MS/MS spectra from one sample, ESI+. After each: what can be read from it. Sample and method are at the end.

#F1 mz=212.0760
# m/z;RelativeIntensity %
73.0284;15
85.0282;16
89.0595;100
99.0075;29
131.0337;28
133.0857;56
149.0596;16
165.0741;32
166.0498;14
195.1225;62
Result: Small ions: 73.0284 C3H5O2+. No formula scored well. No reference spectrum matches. Elutes at 111 s.

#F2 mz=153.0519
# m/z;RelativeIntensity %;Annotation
59.0493;13;C3H7O+
73.0647;100;C4H9O+
74.0680;10;
89.0596;59;C4H9O2+
117.0909;18;
125.0596;15;
135.0439;12;
135.1013;39;
136.0389;10;
153.0539;23;
Result: [M+Na]+ of C6H10O3; a weak lead is Mevalolactone, CC1(O)CCOC(=O)C1 or something close to it. Another ion of the same compound would help confirm this. Elutes at 110 s.

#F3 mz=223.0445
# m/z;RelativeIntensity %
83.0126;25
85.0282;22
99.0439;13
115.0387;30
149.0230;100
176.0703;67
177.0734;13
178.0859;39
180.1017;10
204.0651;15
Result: Likely formula C7H10O8 ([M+H]+, ion C7H11O8+). Much of the strong signal is not assigned to this ion. Elutes at 123 s.

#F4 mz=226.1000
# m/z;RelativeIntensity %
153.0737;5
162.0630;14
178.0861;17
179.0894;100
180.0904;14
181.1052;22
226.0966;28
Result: Best ion formula, uncertain: C8H17O7+. What was isolated is the M+1 isotope of that ion. Elutes at 101 s.

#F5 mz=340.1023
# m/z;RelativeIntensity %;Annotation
232.0601;39;C12H10NO4+
234.0394;31;C11H8NO5+
248.0549;36;C12H10NO5+
258.0756;42;C14H12NO4+
276.0860;23;C14H14NO5+
286.0705;31;C15H12NO5+
294.0964;33;C14H16NO6+
304.0810;45;C15H14NO6+
322.0914;100;C15H16NO7+
340.1021;63;C15H18NO8+ (precursor)
Result: [M+H]+ of C15H17NO8; a weak lead is O=C1NC2C(O)C(O)C(O)C(CO)C2c2cc3c(c(O)c21)OCO3 or something close to it. Elutes at 110 s.
Candidates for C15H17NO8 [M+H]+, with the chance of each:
- O=C1NC2C(O)C(O)C(O)C(CO)C2c2cc3c(c(O)c21)OCO3 10%
- none of these 90%

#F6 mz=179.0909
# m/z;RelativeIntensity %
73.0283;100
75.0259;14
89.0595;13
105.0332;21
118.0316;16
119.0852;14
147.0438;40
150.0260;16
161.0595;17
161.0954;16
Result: Best ion formula, uncertain: C7H15O5+. Elutes at 124 s.

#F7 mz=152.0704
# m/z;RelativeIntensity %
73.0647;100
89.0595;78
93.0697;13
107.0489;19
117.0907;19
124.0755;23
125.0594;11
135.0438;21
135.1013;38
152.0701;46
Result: Composition C8H10NO2+; not identified further. Elutes at 102 s.

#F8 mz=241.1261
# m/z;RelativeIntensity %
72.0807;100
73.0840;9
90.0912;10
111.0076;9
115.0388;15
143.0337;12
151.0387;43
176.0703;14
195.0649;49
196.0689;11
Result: Small ions: 90.0912 C4H12NO+, 72.0807 C4H10N+. No formula scored well. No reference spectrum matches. Elutes at 103 s.

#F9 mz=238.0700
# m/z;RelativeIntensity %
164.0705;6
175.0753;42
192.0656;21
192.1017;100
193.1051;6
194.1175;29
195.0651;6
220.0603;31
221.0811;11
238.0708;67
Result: Best ion formula, uncertain: C11H12NO5+. Elutes at 101 s.

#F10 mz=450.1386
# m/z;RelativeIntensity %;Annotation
123.0441;9;C7H7O2+
176.0705;40;C10H10NO2+
188.0702;100;C11H10NO2+
190.0863;7;C11H12NO2+
208.0611;19;C10H10NO4+
222.0756;89;C11H12NO4+
224.0921;8;C11H14NO4+
234.0757;72;C12H12NO4+
252.0864;18;C12H14NO5+
319.1024;6;C13H19O9+
Result: Best ion formula, uncertain: C21H24NO10+. Elutes at 112 s.

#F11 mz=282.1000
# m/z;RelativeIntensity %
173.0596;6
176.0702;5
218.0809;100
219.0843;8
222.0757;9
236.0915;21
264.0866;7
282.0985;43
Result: Formula candidates: C12H17N3O3P+ (score 0.21, explains 44%). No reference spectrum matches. Elutes at 101 s.

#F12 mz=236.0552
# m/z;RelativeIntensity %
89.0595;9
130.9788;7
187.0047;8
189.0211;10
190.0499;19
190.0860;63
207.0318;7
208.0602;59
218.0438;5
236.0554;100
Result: Likely formula C11H9NO5 ([M+H]+, ion C11H10NO5+). Elutes at 126 s.

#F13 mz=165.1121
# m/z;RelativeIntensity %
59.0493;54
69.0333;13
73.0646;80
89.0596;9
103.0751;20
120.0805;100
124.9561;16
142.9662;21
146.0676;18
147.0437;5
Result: Small ions: 120.0805 C8H10N+, 89.0596 C4H9O2+, 59.0493 C3H7O+. Possible markers: 120.0805 (phenylalanine immonium). No formula scored well. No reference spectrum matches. Elutes at 118 s.

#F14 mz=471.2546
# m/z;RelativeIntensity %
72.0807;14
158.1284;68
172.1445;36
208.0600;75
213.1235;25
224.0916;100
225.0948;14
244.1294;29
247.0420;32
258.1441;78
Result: Small ions: 158.1284 C7H16N3O+, 72.0807 C4H10N+. No formula scored well. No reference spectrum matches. Elutes at 101 s.

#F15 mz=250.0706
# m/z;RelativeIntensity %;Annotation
118.0775;7;
161.0957;24;
162.0993;4;
204.0654;4;C11H10NO3+
222.0756;86;C11H12NO4+
223.0794;6;
232.0595;4;C12H10NO4+
232.0961;4;
250.0704;100;C12H12NO5+ (precursor)
Result: Likely formula C12H11NO5 ([M+H]+, ion C12H12NO5+). Elutes at 125 s.

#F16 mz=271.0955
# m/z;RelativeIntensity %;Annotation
59.0492;16;C3H7O+
72.0807;19;
137.0595;100;C8H9O2+
161.0594;14;C10H9O2+
176.0704;7;
181.0501;12;C9H9O4+
222.0762;7;
224.0550;14;
224.0797;5;
224.0923;17;
Result: Best ion formula, uncertain: C16H15O4+. Elutes at 122 s.

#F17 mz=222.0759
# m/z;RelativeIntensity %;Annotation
176.0704;67;C10H10NO2+
177.0738;5;
222.0757;100;C11H12NO4+ (precursor)
Result: Best ion formula, uncertain: C11H12NO4+. Possibly formed in the source. Elutes at 100 s.

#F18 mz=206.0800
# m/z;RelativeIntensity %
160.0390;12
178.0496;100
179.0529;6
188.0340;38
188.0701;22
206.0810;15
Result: Precursor loses H2O to 188.0701, C2H4 to 178.0496, C2H6O to 160.0390. No formula scored well. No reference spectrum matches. Elutes at 117 s.

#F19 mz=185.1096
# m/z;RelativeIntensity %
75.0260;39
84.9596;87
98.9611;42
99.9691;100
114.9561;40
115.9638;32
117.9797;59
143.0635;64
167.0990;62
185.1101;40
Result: Precursor loses H2O to 167.0990, C3H6 to 143.0635. No formula scored well. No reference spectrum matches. Elutes at 104 s.

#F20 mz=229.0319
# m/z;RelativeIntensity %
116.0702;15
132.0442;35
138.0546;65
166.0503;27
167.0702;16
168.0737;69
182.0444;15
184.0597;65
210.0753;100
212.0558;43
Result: No formula scored well. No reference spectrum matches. Elutes at 111 s.

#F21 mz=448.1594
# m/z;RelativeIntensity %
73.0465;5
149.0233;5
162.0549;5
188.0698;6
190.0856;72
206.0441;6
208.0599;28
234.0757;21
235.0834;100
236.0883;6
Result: Formula candidates: C22H26NO9+ (score 0.84, explains 85%). If C22H26NO9+: peaks explained: 234.0757 C12H12NO4+, 208.0599 C10H10NO4+, 206.0441 C10H8NO4+, 190.0856 C11H12NO2+, 188.0698 C11H10NO2+, 162.0549 C9H8NO2+, 149.0233 C8H5O3+. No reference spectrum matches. Elutes at 119 s.

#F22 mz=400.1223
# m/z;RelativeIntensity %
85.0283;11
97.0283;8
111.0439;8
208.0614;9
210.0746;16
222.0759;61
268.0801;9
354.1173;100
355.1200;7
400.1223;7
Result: Precursor loses CH2O2 to 354.1173. Small ions: 85.0283 C4H5O2+. No formula scored well. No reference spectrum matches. Elutes at 114 s.

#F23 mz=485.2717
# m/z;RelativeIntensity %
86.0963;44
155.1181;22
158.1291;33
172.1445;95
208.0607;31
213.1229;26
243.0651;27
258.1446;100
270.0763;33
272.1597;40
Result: Small ions: 155.1181 C8H15N2O+, 86.0963 C5H12N+. Possible markers: 86.0963 (leucine or isoleucine immonium). No formula scored well. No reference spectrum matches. Elutes at 105 s.

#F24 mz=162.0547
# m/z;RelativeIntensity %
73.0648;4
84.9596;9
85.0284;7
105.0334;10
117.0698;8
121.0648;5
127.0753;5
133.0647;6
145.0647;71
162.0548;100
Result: Best ion formula, uncertain: C9H8NO2+. Elutes at 127 s.

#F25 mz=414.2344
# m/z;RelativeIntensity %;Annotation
86.0961;30;C5H12N+
158.1285;93;C7H16N3O+
172.1440;47;C8H18N3O+
178.0862;23;C10H12NO2+
187.1072;12;C8H15N2O3+
201.1229;100;C9H17N2O3+
208.0604;42;
224.0915;58;
283.1376;20;
287.1721;12;
Result: Best ion formula, uncertain: C18H32N5O6+. Elutes at 107 s.

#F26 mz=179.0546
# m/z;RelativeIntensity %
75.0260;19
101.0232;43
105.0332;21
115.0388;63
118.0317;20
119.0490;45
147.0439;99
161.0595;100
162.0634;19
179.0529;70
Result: Best ion formula, uncertain: C6H11O6+. Elutes at 104 s.

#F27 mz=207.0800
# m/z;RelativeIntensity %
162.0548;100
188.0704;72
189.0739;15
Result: Best ion formula, uncertain: C7H15N2O3S+. Much of the strong signal is not assigned to this ion. Elutes at 101 s.

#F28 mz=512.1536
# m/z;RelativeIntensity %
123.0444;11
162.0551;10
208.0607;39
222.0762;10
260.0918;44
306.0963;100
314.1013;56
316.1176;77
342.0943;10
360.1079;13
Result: Small ions: 123.0444 C7H7O2+. No formula scored well. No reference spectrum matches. Elutes at 113 s.

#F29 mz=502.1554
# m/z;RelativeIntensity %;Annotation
176.0709;18;C10H10NO2+
178.0855;28;C10H12NO2+
208.0598;45;C10H10NO4+
218.0802;16;C12H12NO3+
222.0759;35;C11H12NO4+
224.0914;100;C11H14NO4+
262.0710;13;C13H12NO5+
264.0860;22;C13H14NO5+
290.1020;21;C15H16NO5+
308.1128;16;C15H18NO6+
Result: Best ion formula, uncertain: C21H28NO13+. Elutes at 104 s.

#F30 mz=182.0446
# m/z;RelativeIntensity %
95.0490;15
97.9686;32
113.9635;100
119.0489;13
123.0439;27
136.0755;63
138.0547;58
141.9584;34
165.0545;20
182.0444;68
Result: Best ion formula, uncertain: C8H8NO4+. This spectrum alone may not be enough to confirm it. Much of the strong signal is not assigned to this ion. Elutes at 106 s.

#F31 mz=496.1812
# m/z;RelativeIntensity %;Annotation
176.0704;43;C10H10NO2+
183.0651;9;C9H11O4+
188.0704;61;C11H10NO2+
194.0815;7;C10H12NO3+
206.0815;8;C11H12NO3+
208.0607;14;C10H10NO4+
222.0758;100;C11H12NO4+
234.0759;64;C12H12NO4+
252.0860;30;C12H14NO5+
306.0983;7;C15H16NO6+
Result: Best ion formula, uncertain: C23H30NO11+. Elutes at 111 s.

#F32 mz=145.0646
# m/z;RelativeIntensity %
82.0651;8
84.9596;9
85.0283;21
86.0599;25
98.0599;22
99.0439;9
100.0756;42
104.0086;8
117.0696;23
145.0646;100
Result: Composition C10H9O+; not identified further. Another ion of the same compound would help confirm this. Elutes at 114 s.

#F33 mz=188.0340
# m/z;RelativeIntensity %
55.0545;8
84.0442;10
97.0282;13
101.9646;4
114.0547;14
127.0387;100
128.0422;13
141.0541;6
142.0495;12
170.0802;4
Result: Composition C10H6NO3+; not identified further. Another ion of the same compound would help confirm this. Much of the strong signal is not assigned to this ion. Elutes at 119 s.

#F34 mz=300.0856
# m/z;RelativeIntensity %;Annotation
164.0704;54;C9H10NO2+
236.0703;15;C15H10NO2+
282.0757;100;C16H12NO4+
283.0782;10;
Result: Likely formula C16H13NO5 ([M+H]+, ion C16H14NO5+). Elutes at 100 s.

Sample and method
Listed for the study as a whole: Bacteria, Fungi
Instrument: Q Exactive Plus
Extract: 50% methanol soak
Material: wood shavings extract
Method: reverse phase LC-MS/MS, Q Exactive Plus
Study: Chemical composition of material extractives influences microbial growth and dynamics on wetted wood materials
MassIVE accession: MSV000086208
